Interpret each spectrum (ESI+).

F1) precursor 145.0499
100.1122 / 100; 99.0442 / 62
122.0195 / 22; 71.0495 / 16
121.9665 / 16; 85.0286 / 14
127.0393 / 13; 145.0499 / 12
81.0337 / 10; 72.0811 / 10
Ion formula C6H9O4+; adduct and structure open. tR 0.0 min.

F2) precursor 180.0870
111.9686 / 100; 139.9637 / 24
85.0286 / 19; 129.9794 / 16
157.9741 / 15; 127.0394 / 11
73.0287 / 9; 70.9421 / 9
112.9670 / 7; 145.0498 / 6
Tentative composition C6H14NO5+. Much of the strong signal is not assigned to this ion. tR 0.1 min.

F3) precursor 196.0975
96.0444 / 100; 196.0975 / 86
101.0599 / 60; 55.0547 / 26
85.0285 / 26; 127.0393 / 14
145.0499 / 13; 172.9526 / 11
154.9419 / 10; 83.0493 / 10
Tentative formulas, best first: C10H14NO3+, score 0.81. If right, neutral C10H13NO3, [M+H]+. Under C10H14NO3+: fragment formulas: 127.0393 C6H7O3+, 101.0599 C5H9O2+, 96.0444 C5H6NO+, 85.0285 C4H5O2+, 83.0493 C5H7O+, 55.0547 C4H7+. tR 0.3 min.

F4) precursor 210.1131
110.0602 / 100 [C6H8NO+]; 210.1128 / 68 [precursor]
101.0598 / 45 [C5H9O2+]; 55.0547 / 21 [C4H7+]
141.0662 / 21; 87.0441 / 8 [C4H7O2+]
83.0493 / 8 [C5H7O+]; 109.0762 / 7
111.0635 / 7; 149.0599 / 7 [C9H9O2+ loss of C2H7NO]
Likely formula C11H15NO3 ([M+H]+, ion C11H16NO3+). (p = 0.80). tR 0.3 min.

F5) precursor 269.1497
269.1497 / 100 [precursor]; 169.0973 / 25 [C8H13N2O2+]
69.0451 / 18 [C3H5N2+]; 101.0598 / 13 [C5H9O2+]
55.0547 / 8 [C4H7+]; 99.0442 / 3 [C5H7O2+]
252.1231 / 3 [C13H18NO4+ loss of NH3]; 152.0708 / 2 [C8H10NO2+]
83.0493 / 2 [C5H7O+]; 170.1006 / 2
Likely formula C13H20N2O4 ([M+H]+, ion C13H21N2O4+). A better scan would help confirm this. (p = 0.74). tR 0.5 min.

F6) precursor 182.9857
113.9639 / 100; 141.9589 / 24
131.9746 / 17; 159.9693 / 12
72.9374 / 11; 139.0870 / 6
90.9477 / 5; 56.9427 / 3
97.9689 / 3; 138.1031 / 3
Likely inorganic or metal-containing ion. (p = 0.80). tR 0.6 min.

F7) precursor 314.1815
143.0706 / 100 [C7H11O3+]; 101.0599 / 60 [C5H9O2+]
185.1289 / 38; 85.0286 / 31 [C4H5O2+]
109.0286 / 28 [C6H5O2+]; 161.0809 / 25 [C7H13O4+]
149.0601 / 23 [C9H9O2+]; 314.1813 / 22 [precursor]
97.0286 / 22 [C5H5O2+]; 185.0815 / 21 [C9H13O4+]
Likely formula C12H24O8 ([M+NH4]+, ion C12H28NO8+). (p = 0.77). tR 0.6 min.

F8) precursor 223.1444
223.1443 / 100 [precursor]; 123.0919 / 54 [C7H11N2+]
101.0599 / 43 [C5H9O2+]; 162.0550 / 27
55.0548 / 23 [C4H7+]; 125.0712 / 11 [C6H9N2O+ loss of C6H10O]
83.0493 / 8 [C5H7O+]; 108.0446 / 8 [C6H6NO+]
178.0866 / 7 [C10H12NO2+ loss of C2H7N]; 120.0810 / 6 [C8H10N+]
Tentative composition C12H19N2O2+. (p = 0.77). tR 0.6 min.

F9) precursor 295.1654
295.1654 / 100 [precursor]; 101.0599 / 52 [C5H9O2+]
279.1339 / 49 [C14H19N2O4+ loss of CH4]; 55.0548 / 33 [C4H7+]
195.1135 / 22 [C10H15N2O2+]; 179.0818 / 21 [C9H11N2O2+]
177.1025 / 19 [C10H13N2O+]; 149.1076 / 14 [C9H13N2+]
83.0493 / 12 [C5H7O+]; 69.0702 / 8 [C5H9+]
Likely formula C15H22N2O4 ([M+H]+, ion C15H23N2O4+). (p = 0.79). tR 0.7 min.

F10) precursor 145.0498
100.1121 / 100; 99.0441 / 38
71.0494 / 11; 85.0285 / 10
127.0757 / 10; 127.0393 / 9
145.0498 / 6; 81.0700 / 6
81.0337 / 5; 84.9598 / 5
Ion formula C6H9O4+; adduct and structure open. Much of the strong signal is not assigned to this ion. tR 0.8 min.

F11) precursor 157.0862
97.0649 / 100 [C6H9O+ loss of C2H4O2]; 112.0759 / 28
139.0758 / 16 [C8H11O2+ loss of H2O]; 111.0807 / 16 [C7H11O+ loss of CH2O2]
106.9921 / 11; 125.0029 / 11
128.9511 / 10; 157.0862 / 9 [precursor]
98.0683 / 7; 55.0184 / 5 [C3H3O+]
Likely formula C8H12O3 ([M+H]+, ion C8H13O3+). (p = 0.85). tR 0.8 min.
Candidates for C8H12O3 [M+H]+, with the chance of each: 6-(2-oxopropyl)oxan-2-one, CC(=O)CC1CCCC(=O)O1: 14%; 5-butanoyloxolan-2-one, CCCC(=O)C1CCC(=O)O1: 8%; 3-(3-oxobutyl)oxolan-2-one, CC(=O)CCC1CCOC1=O: 4%; not listed: 74%

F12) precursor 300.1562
300.1558 / 100 [precursor]; 144.1022 / 86 [C7H14NO2+]
89.0598 / 13 [C4H9O2+]; 126.0917 / 13 [C7H12NO+]
182.0928 / 11 [C8H12N3O2+]; 154.0865 / 10 [C8H12NO2+]
86.0966 / 9 [C5H12N+]; 101.0598 / 9 [C5H9O2+]
133.0862 / 8 [C6H13O3+]; 87.0442 / 7 [C4H7O2+]
Tentative composition C13H22N3O5+. (p = 0.81). tR 0.8 min.

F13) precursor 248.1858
127.0505 / 100; 85.0649 / 94 [C5H9O+]
112.0759 / 67; 88.0758 / 67
156.1021 / 66; 167.1069 / 62 [C10H15O2+ loss of C2H11NO2]
100.0758 / 60; 101.0599 / 60 [C5H9O2+]
230.1389 / 57; 197.1176 / 55
Tentative composition C12H26NO4+. (p = 0.79). tR 0.9 min.

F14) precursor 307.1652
307.1653 / 100 [precursor]; 207.1132 / 70 [C11H15N2O2+]
100.0758 / 56 [C5H10NO+]; 101.0599 / 9 [C5H9O2+]
208.1167 / 8; 55.0547 / 7 [C4H7+]
108.0446 / 6 [C6H6NO+]; 180.1022 / 6 [C10H14NO2+]
101.0791 / 3; 83.0493 / 3
Tentative composition C16H23N2O4+. Another ion of the same compound would help confirm this. (p = 0.53). tR 0.9 min.

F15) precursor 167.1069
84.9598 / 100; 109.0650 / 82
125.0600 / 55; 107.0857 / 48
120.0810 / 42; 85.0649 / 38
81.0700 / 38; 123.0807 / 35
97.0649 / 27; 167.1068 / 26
Precursor loses C3H6 to 125.0600, C2H4O2 to 107.0857. Small ions: 125.0600 C7H9O2+, 123.0807 C8H11O+, 120.0810 C8H10N+, 109.0650 C7H9O+, 107.0857 C8H11+, 97.0649 C6H9O+, 85.0649 C5H9O+, 81.0700 C6H9+. tR 0.9 min.

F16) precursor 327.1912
327.1915 / 100 [precursor]; 227.1391 / 10 [C11H19N2O3+]
89.0597 / 9 [C4H9O2+]; 264.8730 / 8
101.0598 / 7 [C5H9O2+]; 167.0818 / 6 [C8H11N2O2+]
209.1289 / 6 [C11H17N2O2+]; 70.0654 / 5 [C4H8N+]
55.0547 / 4 [C4H7+]; 116.0708 / 4 [C5H10NO2+]
Likely formula C16H26N2O5 ([M+H]+, ion C16H27N2O5+). A better scan would help confirm this. (p = 0.73). tR 1.0 min.
Candidates for C16H26N2O5 [M+H]+, with the chance of each: CC(C)(C)OC(=O)N1CCCC(C(=O)N2CCCC2C(=O)O)C1: 31%; not listed: 69%

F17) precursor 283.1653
283.1654 / 100 [precursor]; 183.1133 / 19 [C9H15N2O2+]
83.0605 / 14 [C4H7N2+]; 101.0598 / 7 [C5H9O2+]
55.0547 / 5 [C4H7+]; 89.0598 / 2
184.1166 / 2; 133.0863 / 2
239.1492 / 2; 142.0503 / 1 [C6H8NO3+]
Tentative composition C14H23N2O4+. (p = 0.62). tR 1.1 min.
Candidates for C14H23N2O4 [M]+, with the chance of each: Cc1n(CCCCC(=O)O)cc[n+]1CCCCC(=O)O (in silico): 16%; not listed: 84%

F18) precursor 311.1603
311.1603 / 100 [precursor]; 211.1081 / 78 [C10H15N2O3+]
111.0555 / 56 [C5H7N2O+]; 101.0599 / 30 [C5H9O2+]
55.0547 / 15 [C4H7+]; 212.1117 / 9
83.0493 / 5 [C5H7O+]; 112.0588 / 4
118.0864 / 2; 193.0979 / 2
Tentative composition C15H23N2O5+. Another ion of the same compound would help confirm this. (p = 0.77). tR 1.1 min.

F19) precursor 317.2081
84.0809 / 100 [C5H10N+]; 130.0867 / 35 [C6H12NO2+]
147.1131 / 31 [C6H15N2O2+]; 317.2076 / 27 [precursor]
186.0765 / 23 [C8H12NO4+]; 87.0442 / 20 [C4H7O2+]
142.0865 / 19 [C7H12NO2+]; 128.0709 / 15 [C6H10NO2+]
86.0965 / 11 [C5H12N+]; 273.0540 / 10
Likely formula C15H28N2O5 ([M+H]+, ion C15H29N2O5+). Class: Carboxylic acids and derivatives. (p = 0.77). tR 1.1 min.
Candidates for C15H28N2O5 [M+H]+, with the chance of each: 9-[[(5S)-5-amino-5-carboxypentyl]amino]-9-oxononanoic acid, NC(CCCCNC(=O)CCCCCCCC(=O)O)C(=O)O: 13%; 9-[[(1S)-5-amino-1-carboxypentyl]amino]-9-oxononanoic acid, NCCCCC(NC(=O)CCCCCCCC(=O)O)C(=O)O (in silico): 4%; not listed: 83%

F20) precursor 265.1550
265.1548 / 100 [precursor]; 146.0928 / 16
165.1024 / 16 [C9H13N2O+]; 101.0599 / 14 [C5H9O2+]
122.0715 / 11; 220.0970 / 10 [C12H14NO3+ loss of C2H7N]
55.0548 / 10 [C4H7+]; 166.0864 / 8 [C9H12NO2+ loss of C5H9NO]
95.0856 / 7 [C7H11+]; 123.0442 / 7 [C7H7O2+]
Likely formula C14H20N2O3 ([M+H]+, ion C14H21N2O3+). A better scan would help confirm this. (p = 0.76). tR 1.2 min.
Candidates for C14H20N2O3 [M+H]+, with the chance of each: 2-(5-aminopentanoylamino)-3-phenylpropanoic acid, NCCCCC(=O)NC(Cc1ccccc1)C(=O)O: 18%; Valylphenylalanine, CC(C)C(N)C(=O)NC(Cc1ccccc1)C(=O)O: 3%; not listed: 79%

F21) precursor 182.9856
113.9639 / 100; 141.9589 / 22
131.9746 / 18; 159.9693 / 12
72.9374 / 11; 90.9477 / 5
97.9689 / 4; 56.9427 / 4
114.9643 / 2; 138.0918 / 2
Likely inorganic or metal-containing ion. (p = 0.80). tR 1.2 min.

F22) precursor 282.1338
118.0865 / 100 [C5H12NO2+]; 165.0548 / 74 [C9H9O3+]
101.0598 / 40 [C5H9O2+]; 282.1337 / 36 [precursor]
183.1133 / 16; 83.0605 / 11
100.0758 / 10 [C5H10NO+]; 166.0582 / 7
55.0547 / 7 [C4H7+]; 119.0899 / 6
Likely formula C14H19NO5 ([M+H]+, ion C14H20NO5+). (p = 0.73). tR 1.2 min.

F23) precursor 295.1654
295.1653 / 100 [precursor]; 101.0598 / 32 [C5H9O2+]
120.0811 / 30 [C8H10N+]; 166.0865 / 30 [C9H12NO2+]
177.1025 / 28 [C10H13N2O+]; 55.0547 / 19 [C4H7+]
195.1134 / 19 [C10H15N2O2+]; 231.1130 / 19 [C13H15N2O2+ loss of C2H8O2]
84.0445 / 15 [C4H6NO+]; 277.1186 / 13
[M+H]+ of C15H22N2O4; a weak lead is H-Leu-Tyr-OH, CC(C)CC(N)C(=O)NC(Cc1ccc(O)cc1)C(=O)O or something close to it. Class: Carboxylic acids and derivatives. A better scan would help confirm this. (p = 0.64). tR 1.2 min.
Candidates for C15H22N2O4 [M+H]+, with the chance of each: Ile-Tyr, CCC(C)C(N)C(=O)NC(Cc1ccc(O)cc1)C(=O)O: 6%; H-Leu-Tyr-OH, CC(C)CC(N)C(=O)NC(Cc1ccc(O)cc1)C(=O)O: 4%; not listed: 90%

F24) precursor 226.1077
226.1076 / 100 [precursor]; 126.0553 / 70 [C6H8NO2+]
208.1084 / 48; 101.0599 / 29 [C5H9O2+]
55.0548 / 17 [C4H7+]; 113.9638 / 9
99.0443 / 8 [C5H7O2+]; 149.0965 / 8 [C10H13O+ loss of CH3NO3]
140.0823 / 8; 123.0808 / 7 [C8H11O+]
Likely formula C11H15NO4 ([M+H]+, ion C11H16NO4+). (p = 0.82). tR 1.2 min.
Candidates for C11H15NO4 [M+H]+, with the chance of each: 5-(3-hydroxy-2-methyl-4-oxo-1-pyridinyl)pentanoic acid, Cc1c(O)c(=O)ccn1CCCCC(=O)O: 17%; not listed: 83%

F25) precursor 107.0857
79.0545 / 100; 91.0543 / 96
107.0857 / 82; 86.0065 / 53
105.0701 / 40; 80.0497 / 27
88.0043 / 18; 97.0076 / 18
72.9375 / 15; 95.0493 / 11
Ion formula C8H11+; adduct and structure open. tR 1.2 min.

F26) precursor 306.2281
264.8729 / 100; 149.0964 / 99 [C10H13O+]
100.0758 / 91 [C5H10NO+]; 153.0915 / 73 [C9H13O2+]
207.1386 / 72 [C13H19O2+ loss of C2H13NO3]; 271.1116 / 64
208.8838 / 62; 99.0444 / 61 [C5H7O2+]
207.1138 / 59; 208.0979 / 54
Tentative composition C15H32NO5+. Another ion of the same compound would help confirm this. (p = 0.82). tR 1.2 min.

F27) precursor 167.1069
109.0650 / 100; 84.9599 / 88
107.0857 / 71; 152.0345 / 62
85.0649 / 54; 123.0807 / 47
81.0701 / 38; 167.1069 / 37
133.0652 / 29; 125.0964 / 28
Precursor loses C2H2O to 125.0964, C2H4O2 to 107.0857. Small ions: 125.0964 C8H13O+, 123.0807 C8H11O+, 109.0650 C7H9O+, 107.0857 C8H11+, 85.0649 C5H9O+, 81.0701 C6H9+. tR 1.3 min.

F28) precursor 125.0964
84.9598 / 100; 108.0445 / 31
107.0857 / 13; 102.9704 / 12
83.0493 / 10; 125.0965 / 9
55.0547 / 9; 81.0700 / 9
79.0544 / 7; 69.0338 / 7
Likely formula C8H12O ([M+H]+, ion C8H13O+). Much of the strong signal is not assigned to this ion. tR 1.3 min.

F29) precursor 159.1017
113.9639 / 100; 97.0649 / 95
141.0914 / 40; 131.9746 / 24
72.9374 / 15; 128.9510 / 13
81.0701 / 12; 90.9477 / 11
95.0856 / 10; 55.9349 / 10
Likely formula C8H14O3 ([M+H]+, ion C8H15O3+). Much of the strong signal is not assigned to this ion. tR 1.3 min.

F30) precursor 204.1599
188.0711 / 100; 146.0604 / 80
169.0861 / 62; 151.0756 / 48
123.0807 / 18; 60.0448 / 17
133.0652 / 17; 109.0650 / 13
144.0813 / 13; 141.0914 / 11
Tentative composition C10H22NO3+. A better scan would help confirm this. Much of the strong signal is not assigned to this ion. tR 1.3 min.

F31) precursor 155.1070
97.0649 / 100 [C6H9O+ loss of C3H6O]; 113.9639 / 91
155.1069 / 65 [precursor]; 95.0492 / 52 [C6H7O+ loss of C3H8O]
67.0546 / 51 [C5H7+ loss of C4H8O2]; 72.9374 / 38
99.0442 / 34 [C5H7O2+ loss of C4H8]; 95.0856 / 34 [C7H11+ loss of C2H4O2]
111.0807 / 23 [C7H11O+ loss of C2H4O]; 93.0700 / 20 [C7H9+ loss of C2H6O2]
Likely formula C9H14O2 ([M+H]+, ion C9H15O2+). (p = 0.88). tR 1.3 min.

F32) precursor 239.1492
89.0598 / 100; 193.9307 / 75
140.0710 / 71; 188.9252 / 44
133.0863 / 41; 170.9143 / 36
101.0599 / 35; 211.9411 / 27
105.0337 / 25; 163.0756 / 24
Tentative composition C10H23O6+. tR 1.3 min.

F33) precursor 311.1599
311.1599 / 100 [precursor]; 211.1082 / 74 [C10H15N2O3+]
111.0555 / 64 [C5H7N2O+]; 101.0598 / 44 [C5H9O2+]
236.0922 / 27 [C12H14NO4+ loss of C3H9NO]; 55.0548 / 21 [C4H7+]
260.0918 / 18; 278.1021 / 17
208.0970 / 15 [C11H14NO3+]; 293.1494 / 11 [C15H21N2O4+ loss of H2O]
Tentative composition C15H23N2O5+. Another ion of the same compound would help confirm this. (p = 0.65). tR 1.3 min.

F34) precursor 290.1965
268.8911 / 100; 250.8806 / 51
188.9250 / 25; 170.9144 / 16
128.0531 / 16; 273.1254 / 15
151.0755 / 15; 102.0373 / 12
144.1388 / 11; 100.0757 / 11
Ion formula C14H28NO5+; adduct and structure open. A better scan would help confirm this. Much of the strong signal is not assigned to this ion. tR 1.3 min.

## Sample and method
Organism: Homo sapiens
Acquired on: Q Exactive
Study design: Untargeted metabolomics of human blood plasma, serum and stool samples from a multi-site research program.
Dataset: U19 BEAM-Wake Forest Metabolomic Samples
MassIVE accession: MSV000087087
